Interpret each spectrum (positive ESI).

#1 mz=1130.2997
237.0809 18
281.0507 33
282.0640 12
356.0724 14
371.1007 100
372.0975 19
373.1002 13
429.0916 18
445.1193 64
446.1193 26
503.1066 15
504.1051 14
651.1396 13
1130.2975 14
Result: Reads as siloxane background ion. This scan alone may not settle the call. RT = 1395 s

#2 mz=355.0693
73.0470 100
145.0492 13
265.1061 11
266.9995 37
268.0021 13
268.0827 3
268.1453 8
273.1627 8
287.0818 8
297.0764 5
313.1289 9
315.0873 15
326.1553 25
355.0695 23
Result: Reads as siloxane background ion. RT = 1394 s

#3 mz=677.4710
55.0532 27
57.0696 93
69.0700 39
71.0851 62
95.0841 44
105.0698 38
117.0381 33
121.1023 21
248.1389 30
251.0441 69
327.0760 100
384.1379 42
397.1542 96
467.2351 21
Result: Fragments with one fitting formula: 105.0698 C8H9+, 71.0851 C5H11+, 69.0700 C5H9+, 57.0696 C4H9+, 55.0532 C4H7+. No formula scored well. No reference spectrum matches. RT = 1395 s

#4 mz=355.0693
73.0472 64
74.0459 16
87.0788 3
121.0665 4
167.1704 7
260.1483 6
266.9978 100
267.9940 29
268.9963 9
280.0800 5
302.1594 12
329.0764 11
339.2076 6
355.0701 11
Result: Reads as siloxane background ion. RT = 1392 s

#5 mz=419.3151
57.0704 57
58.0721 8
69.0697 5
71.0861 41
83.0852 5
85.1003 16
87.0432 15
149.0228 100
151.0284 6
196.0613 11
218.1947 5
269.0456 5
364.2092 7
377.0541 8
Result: Formula candidates: C26H43O4+ (64% of fragment height). Under C26H43O4+: fragment formulas: 149.0228 C8H5O3+, 87.0432 C4H7O2+, 85.1003 C6H13+, 83.0852 C6H11+, 71.0861 C5H11+, 69.0697 C5H9+, 57.0704 C4H9+. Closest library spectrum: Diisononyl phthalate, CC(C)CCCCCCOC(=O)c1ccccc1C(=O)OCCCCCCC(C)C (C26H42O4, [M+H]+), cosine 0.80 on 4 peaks; too weak to name it. RT = 1388 s

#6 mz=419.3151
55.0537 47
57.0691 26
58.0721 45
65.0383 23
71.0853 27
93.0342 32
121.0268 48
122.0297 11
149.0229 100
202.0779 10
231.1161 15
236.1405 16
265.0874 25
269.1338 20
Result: Tentatively Diisononyl phthalate, CC(C)CCCCCCOC(=O)c1ccccc1C(=O)OCCCCCCC(C)C or a related isomer (C26H42O4, [M+H]+). Likely class: Benzene and substituted derivatives. RT = 1391 s.
Peaks: 236.1405 C14H20O3+•; 149.0229 C8H5O3+; 93.0342 C6H5O+; 71.0853 C5H11+; 65.0383 C5H5+; 57.0691 C4H9+; 55.0537 C4H7+
Ranked candidates for C26H42O4 [M+H]+: Diisononyl phthalate, CC(C)CCCCCCOC(=O)c1ccccc1C(=O)OCCCCCCC(C)C 0.11; CC(C)CCCCCCCCOC(=O)c1ccccc1C(=O)OCCCCC(C)C 0.04; Octyl decyl phthalate, CCCCCCCCCCOC(=O)c1ccccc1C(=O)OCCCCCCCC 0.03; not listed 0.82

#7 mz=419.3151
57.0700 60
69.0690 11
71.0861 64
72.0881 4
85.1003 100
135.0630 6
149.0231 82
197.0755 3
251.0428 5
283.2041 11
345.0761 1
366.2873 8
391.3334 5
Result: Formula candidates: C26H43O4+ (68% of fragment height). Top candidate: [M+H]+ of C26H42O4. Under C26H43O4+: fragment formulas: 149.0231 C8H5O3+, 85.1003 C6H13+, 71.0861 C5H11+, 69.0690 C5H9+, 57.0700 C4H9+. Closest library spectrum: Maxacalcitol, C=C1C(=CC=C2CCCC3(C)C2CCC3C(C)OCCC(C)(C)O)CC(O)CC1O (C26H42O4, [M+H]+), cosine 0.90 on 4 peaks; too weak to name it. RT = 1393 s

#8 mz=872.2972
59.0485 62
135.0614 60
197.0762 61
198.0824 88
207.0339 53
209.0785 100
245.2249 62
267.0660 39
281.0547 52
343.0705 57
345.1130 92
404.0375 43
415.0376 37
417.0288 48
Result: Fragments with one fitting formula: 59.0485 C3H7O+. No formula scored well. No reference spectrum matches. RT = 1396 s

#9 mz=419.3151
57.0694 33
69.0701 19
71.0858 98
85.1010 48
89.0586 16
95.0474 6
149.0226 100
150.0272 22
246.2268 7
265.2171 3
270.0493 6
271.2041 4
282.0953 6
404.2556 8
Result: Formula candidates: C26H43O4+ (71% of fragment height). Under C26H43O4+: fragment formulas: 149.0226 C8H5O3+, 85.1010 C6H13+, 71.0858 C5H11+, 69.0701 C5H9+, 57.0694 C4H9+. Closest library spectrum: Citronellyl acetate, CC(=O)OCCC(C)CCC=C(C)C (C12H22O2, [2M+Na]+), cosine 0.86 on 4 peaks; too weak to name it. RT = 1389 s

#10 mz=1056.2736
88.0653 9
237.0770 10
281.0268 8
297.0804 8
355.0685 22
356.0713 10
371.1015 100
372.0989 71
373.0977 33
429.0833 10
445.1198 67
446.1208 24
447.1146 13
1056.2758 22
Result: Reads as siloxane background ion. This scan alone may not settle the call. RT = 1390 s

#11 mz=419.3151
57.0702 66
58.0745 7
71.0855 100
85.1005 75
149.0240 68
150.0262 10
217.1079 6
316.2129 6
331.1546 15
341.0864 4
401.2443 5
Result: Formula candidates: C26H43O4+ (65% of fragment height). Top candidate: [M+H]+ of C26H42O4. Under C26H43O4+: assigned ions: 149.0240 C8H5O3+, 85.1005 C6H13+, 71.0855 C5H11+, 57.0702 C4H9+. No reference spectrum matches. RT = 1391 s

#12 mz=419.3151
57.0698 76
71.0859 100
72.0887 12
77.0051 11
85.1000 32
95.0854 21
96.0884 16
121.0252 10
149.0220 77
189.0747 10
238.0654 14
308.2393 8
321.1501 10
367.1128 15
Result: Likely formula C26H42O4 ([M+H]+, ion C26H43O4+). Likely class: Benzene and substituted derivatives. This scan alone may not settle the call. RT = 1393 s.
Peaks: 95.0854 C7H11+; 71.0859 C5H11+; 57.0698 C4H9+
Ranked candidates for C26H42O4 [M+H]+: Diisononyl phthalate, CC(C)CCCCCCOC(=O)c1ccccc1C(=O)OCCCCCCC(C)C 0.07; CC(C)CCCCCCCCOC(=O)c1ccccc1C(=O)OCCCCC(C)C 0.07; Octyl decyl phthalate, CCCCCCCCCCOC(=O)c1ccccc1C(=O)OCCCCCCCC 0.07; CC(C)CCCCCCCOC(=O)c1ccccc1C(=O)OCCCCCC(C)C 0.04; not listed 0.75

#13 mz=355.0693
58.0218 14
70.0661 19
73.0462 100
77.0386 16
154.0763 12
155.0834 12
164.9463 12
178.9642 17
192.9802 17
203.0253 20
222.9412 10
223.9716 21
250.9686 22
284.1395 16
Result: Reads as siloxane background ion. This scan alone may not settle the call. RT = 1394 s

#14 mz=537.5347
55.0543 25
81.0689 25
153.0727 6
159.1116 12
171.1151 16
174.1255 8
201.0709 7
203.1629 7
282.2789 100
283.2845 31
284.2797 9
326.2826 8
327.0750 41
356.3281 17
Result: Likely formula C34H68N2O2 ([M+H]+, ion C34H69N2O2+). RT = 1391 s.
Peaks: 282.2789 C18H36NO+; 159.1116 C7H15N2O2+; 81.0689 C6H9+; 55.0543 C4H7+
Ranked candidates for C34H68N2O2 [M+H]+: N-[2-(hexadecanoylamino)ethyl]hexadecanamide, CCCCCCCCCCCCCCCC(=O)NCCNC(=O)CCCCCCCCCCCCCCC 0.30; not listed 0.70

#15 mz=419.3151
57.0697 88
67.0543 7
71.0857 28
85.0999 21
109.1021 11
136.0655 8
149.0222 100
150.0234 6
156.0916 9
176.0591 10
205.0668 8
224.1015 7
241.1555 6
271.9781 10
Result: Likely formula C26H42O4 ([M+H]+, ion C26H43O4+). Likely class: Benzene and substituted derivatives. This scan alone may not settle the call. RT = 1389 s.
Peaks: 149.0222 C8H5O3+; 71.0857 C5H11+; 67.0543 C5H7+; 57.0697 C4H9+

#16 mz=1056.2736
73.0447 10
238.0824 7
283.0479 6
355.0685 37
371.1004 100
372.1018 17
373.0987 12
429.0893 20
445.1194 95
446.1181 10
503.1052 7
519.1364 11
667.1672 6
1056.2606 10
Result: Reads as siloxane background ion. RT = 1388 s

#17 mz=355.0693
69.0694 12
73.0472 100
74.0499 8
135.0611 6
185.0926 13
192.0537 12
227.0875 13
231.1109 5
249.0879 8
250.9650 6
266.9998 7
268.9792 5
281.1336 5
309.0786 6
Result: Reads as siloxane background ion. This scan alone may not settle the call. RT = 1394 s

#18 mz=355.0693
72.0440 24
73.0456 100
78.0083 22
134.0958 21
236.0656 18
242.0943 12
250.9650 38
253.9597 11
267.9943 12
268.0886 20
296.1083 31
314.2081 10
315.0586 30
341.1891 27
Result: Reads as siloxane background ion. This scan alone may not settle the call. RT = 1392 s

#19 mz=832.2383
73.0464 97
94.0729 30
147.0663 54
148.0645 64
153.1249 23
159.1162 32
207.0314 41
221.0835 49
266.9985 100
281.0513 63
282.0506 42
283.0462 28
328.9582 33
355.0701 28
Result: Fragments with one fitting formula: 159.1162 C12H15+. No formula scored well. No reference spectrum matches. RT = 1396 s

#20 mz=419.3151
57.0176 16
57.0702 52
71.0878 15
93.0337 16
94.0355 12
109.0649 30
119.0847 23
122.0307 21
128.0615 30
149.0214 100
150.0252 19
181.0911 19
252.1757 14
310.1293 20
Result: Likely formula C26H42O4 ([M+H]+, ion C26H43O4+). Much of the strong signal is not assigned to this ion. RT = 1390 s

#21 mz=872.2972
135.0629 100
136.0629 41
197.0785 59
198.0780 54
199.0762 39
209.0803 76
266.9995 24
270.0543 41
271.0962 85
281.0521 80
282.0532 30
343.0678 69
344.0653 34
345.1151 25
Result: No formula scored well. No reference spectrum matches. RT = 1391 s

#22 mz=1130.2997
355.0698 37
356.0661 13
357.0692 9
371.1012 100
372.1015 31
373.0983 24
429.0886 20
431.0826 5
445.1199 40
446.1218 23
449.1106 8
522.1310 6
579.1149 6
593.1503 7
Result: Reads as siloxane background ion. This scan alone may not settle the call. RT = 1388 s

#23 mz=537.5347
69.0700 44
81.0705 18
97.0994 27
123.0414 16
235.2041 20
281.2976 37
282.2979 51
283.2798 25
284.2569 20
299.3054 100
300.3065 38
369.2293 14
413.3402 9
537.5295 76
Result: Fragments with one fitting formula: 81.0705 C6H9+, 69.0700 C5H9+. No formula scored well. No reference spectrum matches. RT = 1391 s

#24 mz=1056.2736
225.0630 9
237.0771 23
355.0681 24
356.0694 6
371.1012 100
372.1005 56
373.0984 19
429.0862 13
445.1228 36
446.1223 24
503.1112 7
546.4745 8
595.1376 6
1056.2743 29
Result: Reads as siloxane background ion. This scan alone may not settle the call. RT = 1394 s

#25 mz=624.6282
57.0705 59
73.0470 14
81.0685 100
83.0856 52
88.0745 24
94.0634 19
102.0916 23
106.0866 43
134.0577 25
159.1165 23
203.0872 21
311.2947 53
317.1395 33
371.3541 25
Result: Tentative composition C40H82NO3+. This scan alone may not settle the call. RT = 1390 s

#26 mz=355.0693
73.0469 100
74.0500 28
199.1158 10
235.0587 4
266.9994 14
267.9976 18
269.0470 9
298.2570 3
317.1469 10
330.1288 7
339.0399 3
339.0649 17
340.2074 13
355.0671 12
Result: Reads as siloxane background ion. RT = 1397 s

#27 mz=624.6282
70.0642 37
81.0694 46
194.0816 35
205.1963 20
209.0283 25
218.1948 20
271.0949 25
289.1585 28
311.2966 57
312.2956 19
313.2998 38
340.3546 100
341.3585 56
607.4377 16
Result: Tentative composition C40H82NO3+. RT = 1390 s

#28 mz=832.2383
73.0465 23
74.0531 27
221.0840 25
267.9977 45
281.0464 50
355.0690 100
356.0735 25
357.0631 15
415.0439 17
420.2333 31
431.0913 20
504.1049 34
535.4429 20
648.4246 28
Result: Reads as siloxane background ion. This scan alone may not settle the call. RT = 1393 s

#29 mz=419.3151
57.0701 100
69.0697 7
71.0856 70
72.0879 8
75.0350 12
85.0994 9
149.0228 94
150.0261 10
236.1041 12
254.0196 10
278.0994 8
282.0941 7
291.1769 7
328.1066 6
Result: Tentatively Diisononyl phthalate, CC(C)CCCCCCOC(=O)c1ccccc1C(=O)OCCCCCCC(C)C or a related isomer (C26H42O4, [M+H]+). Likely class: Benzene and substituted derivatives. This scan alone may not settle the call. RT = 1391 s.
Peaks: 236.1041 C13H16O4+•; 149.0228 C8H5O3+; 71.0856 C5H11+; 69.0697 C5H9+; 57.0701 C4H9+
Ranked candidates for C26H42O4 [M+H]+: Diisononyl phthalate, CC(C)CCCCCCOC(=O)c1ccccc1C(=O)OCCCCCCC(C)C 0.10; CC(C)CCCCCCCCOC(=O)c1ccccc1C(=O)OCCCCC(C)C 0.04; Octyl decyl phthalate, CCCCCCCCCCOC(=O)c1ccccc1C(=O)OCCCCCCCC 0.03; not listed 0.83

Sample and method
Organisms in the study include: Tolypocladium inflatum, Tolypocladium geodes, Tolypocladium cylindrosporum, Tolypocladium tundrense
Instrument: 6545 Q-TOF LC/MS
Preparation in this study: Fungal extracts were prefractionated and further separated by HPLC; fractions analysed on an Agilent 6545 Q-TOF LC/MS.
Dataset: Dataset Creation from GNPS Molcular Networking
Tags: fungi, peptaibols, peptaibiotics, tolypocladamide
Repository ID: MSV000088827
